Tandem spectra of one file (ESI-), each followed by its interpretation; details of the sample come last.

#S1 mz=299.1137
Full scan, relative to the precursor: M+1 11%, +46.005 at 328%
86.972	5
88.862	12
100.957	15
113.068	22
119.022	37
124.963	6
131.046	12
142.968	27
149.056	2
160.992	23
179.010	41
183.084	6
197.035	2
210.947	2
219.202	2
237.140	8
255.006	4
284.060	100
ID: Ion formula probably C14H19O7-. A better scan would help confirm this. Some main peaks are unassigned, so the spectrum may be mixed. It comes off at 34.2 min. Energy setting: 35.

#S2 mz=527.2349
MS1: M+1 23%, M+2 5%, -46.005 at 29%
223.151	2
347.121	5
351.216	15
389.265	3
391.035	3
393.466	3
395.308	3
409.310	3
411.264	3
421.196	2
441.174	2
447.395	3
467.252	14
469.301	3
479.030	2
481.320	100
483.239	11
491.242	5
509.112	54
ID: Ion formula probably C22H39O14-. Some main peaks are unassigned, so the spectrum may be mixed. It comes off at 34.3 min. Energy setting: 35.

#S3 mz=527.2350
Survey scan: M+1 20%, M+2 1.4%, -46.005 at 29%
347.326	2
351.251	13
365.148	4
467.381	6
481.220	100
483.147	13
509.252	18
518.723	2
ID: Composition C22H39O14-; not identified further. A better scan would help confirm this. Some main peaks are unassigned, so the spectrum may be mixed. It comes off at 34.3 min. Energy setting: 35.

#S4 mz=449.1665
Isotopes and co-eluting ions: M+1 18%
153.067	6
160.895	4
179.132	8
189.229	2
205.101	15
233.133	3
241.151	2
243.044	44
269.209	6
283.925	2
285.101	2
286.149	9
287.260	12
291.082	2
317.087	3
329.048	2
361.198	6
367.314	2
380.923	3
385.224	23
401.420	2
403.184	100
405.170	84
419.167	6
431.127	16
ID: Ion formula probably C19H29O12-. A better scan would help confirm this. Some main peaks are unassigned, so the spectrum may be mixed. It comes off at 34.3 min. Energy setting: 35.

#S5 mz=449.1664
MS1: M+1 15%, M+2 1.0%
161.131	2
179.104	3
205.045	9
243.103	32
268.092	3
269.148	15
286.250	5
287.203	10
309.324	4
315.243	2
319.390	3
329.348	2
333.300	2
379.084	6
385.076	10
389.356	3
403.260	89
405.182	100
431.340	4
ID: Ion formula probably C19H29O12-. A better scan would help confirm this. It comes off at 34.4 min. Energy setting: 35.

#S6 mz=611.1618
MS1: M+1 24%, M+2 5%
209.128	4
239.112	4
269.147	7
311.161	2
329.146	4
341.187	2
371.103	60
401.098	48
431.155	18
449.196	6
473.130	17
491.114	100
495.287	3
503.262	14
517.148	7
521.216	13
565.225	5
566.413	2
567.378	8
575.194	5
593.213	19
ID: Ion formula probably C27H31O16-. A better scan would help confirm this. Some main peaks are unassigned, so the spectrum may be mixed. It comes off at 34.4 min. Energy setting: 35.

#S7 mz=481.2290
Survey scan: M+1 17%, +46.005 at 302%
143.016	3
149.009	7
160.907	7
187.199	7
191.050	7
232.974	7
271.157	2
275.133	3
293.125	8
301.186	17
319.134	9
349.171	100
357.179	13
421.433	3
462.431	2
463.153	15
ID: Ion formula probably C21H37O12-. This ion alone may not settle the call. It comes off at 34.4 min. Energy setting: 35.

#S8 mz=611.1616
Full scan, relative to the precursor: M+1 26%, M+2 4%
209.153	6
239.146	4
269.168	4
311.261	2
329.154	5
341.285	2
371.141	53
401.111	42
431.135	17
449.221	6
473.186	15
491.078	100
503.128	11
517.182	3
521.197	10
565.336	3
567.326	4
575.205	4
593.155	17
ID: Ion formula probably C27H31O16-. A better scan would help confirm this. It comes off at 34.5 min. Energy setting: 35.

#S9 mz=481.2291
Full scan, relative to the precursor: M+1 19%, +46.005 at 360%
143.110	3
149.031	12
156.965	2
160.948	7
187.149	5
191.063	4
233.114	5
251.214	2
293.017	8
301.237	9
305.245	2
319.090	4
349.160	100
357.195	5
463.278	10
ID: Ion formula probably C21H37O12-. A better scan would help confirm this. Some main peaks are unassigned, so the spectrum may be mixed. It comes off at 34.5 min. Energy setting: 35.

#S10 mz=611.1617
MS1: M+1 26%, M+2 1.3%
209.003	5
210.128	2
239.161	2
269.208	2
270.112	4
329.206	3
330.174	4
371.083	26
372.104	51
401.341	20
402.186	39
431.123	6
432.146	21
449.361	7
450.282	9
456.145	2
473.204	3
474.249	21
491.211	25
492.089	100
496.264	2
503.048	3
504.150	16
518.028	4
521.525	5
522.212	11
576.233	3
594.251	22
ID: Ion formula probably C27H31O16-. A better scan would help confirm this. It comes off at 34.5 min. Energy setting: 35.

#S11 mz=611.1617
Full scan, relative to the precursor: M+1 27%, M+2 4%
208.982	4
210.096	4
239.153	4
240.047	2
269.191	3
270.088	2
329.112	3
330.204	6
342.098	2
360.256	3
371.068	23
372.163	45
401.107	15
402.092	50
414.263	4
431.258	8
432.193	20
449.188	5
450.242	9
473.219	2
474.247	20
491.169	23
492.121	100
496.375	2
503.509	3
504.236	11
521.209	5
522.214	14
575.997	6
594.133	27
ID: Ion formula probably C27H31O16-. A better scan would help confirm this. Some main peaks are unassigned, so the spectrum may be mixed. It comes off at 34.5 min. Energy setting: 35.

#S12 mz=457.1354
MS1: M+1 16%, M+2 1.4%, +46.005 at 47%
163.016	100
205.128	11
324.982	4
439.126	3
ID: Ranked ion formulas (unconfirmed): C24H26ClN2O3S- (82% of fragment height). It comes off at 34.6 min. Energy setting: 35.

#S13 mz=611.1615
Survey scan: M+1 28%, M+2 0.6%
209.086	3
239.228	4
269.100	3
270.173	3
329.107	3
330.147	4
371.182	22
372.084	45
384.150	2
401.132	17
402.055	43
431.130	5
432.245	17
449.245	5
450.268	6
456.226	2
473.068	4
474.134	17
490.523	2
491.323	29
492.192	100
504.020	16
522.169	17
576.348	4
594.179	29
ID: Ion formula probably C27H31O16-. A better scan would help confirm this. Some main peaks are unassigned, so the spectrum may be mixed. It comes off at 34.6 min. Energy setting: 35.

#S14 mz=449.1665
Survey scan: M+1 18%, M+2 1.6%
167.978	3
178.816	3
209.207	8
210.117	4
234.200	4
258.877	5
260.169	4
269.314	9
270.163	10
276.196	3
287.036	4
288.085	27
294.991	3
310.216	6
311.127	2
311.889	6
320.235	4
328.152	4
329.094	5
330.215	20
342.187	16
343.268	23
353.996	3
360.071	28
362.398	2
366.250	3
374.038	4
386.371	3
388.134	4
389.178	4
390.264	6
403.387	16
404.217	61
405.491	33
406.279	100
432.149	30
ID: Ion formula probably C19H29O12-. A better scan would help confirm this. Some main peaks are unassigned, so the spectrum may be mixed. It comes off at 34.6 min. Energy setting: 35.

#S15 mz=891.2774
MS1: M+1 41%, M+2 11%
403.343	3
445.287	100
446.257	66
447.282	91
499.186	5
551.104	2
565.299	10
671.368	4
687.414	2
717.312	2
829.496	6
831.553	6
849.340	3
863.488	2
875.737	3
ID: Ion formula probably C38H51O24-. A better scan would help confirm this. It comes off at 34.9 min. Energy setting: 35.

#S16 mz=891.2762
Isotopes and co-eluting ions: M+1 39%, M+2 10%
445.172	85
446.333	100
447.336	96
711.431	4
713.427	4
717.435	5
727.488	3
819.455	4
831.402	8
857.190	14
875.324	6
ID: Ion formula probably C38H51O24-. A better scan would help confirm this. It comes off at 34.9 min. Energy setting: 35.

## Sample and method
Listed for the study as a whole: Petroselinum crispum, blank sample
MS platform: LTQ-FT (Thermo Fisher Scientific)
Run details: treatment: greenhouse grown, 15N labeled; cultivar: Paramount; tissue: shoot; organism: Petroselinum crispum
Title: LC-MS analysis of parsley
